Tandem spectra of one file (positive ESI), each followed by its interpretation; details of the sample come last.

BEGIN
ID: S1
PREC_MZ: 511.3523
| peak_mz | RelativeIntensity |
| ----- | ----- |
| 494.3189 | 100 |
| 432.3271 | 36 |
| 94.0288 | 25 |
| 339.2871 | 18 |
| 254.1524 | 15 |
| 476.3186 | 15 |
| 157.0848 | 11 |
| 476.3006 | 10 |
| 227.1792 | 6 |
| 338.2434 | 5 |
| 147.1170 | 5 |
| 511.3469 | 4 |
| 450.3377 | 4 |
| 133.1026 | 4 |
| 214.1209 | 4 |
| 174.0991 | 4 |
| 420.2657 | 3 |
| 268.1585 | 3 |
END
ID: Candidate ion formulas, none certain: C31H47N2O4+, score 0.19. Mass differences fit H2O + NH3 to 476.3186. Eluted at 8.9 min.

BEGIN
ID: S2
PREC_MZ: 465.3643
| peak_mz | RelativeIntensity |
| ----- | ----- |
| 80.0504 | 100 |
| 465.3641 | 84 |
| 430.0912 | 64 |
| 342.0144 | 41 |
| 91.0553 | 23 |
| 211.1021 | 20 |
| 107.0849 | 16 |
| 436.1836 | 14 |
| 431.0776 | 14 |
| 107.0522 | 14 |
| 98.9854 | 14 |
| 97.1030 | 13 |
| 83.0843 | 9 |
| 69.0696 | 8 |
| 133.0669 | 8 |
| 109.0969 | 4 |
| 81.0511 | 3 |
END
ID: Fragments with one fitting formula: 91.0553 C7H7+, 83.0843 C6H11+, 80.0504 C5H6N+, 69.0696 C5H9+. Eluted at 9.0 min.

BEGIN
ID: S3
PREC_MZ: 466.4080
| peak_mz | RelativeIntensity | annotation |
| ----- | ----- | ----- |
| 430.3623 | 100 |  |
| 133.0847 | 57 |  |
| 239.1478 | 52 | C10H23O6+ |
| 449.3914 | 40 |  |
| 89.0609 | 39 |  |
| 80.0499 | 37 |  |
| 466.4039 | 29 |  |
| 448.3261 | 28 |  |
| 149.0887 | 23 |  |
| 45.0398 | 13 |  |
| 448.3769 | 11 |  |
| 85.1005 | 11 | C6H13+ |
| 177.1125 | 7 |  |
END
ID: Ion formula probably C25H56NO6+. This scan alone may not settle the call. Confidence 0.71. Eluted at 9.0 min.

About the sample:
Source given for the study: unidentified soil organisms
Instrument: TripleTOF 5600
Method: positive mode, TripleTOF 5600
Material: soil
Data set: Nitrogen deposition soil samples
MassIVE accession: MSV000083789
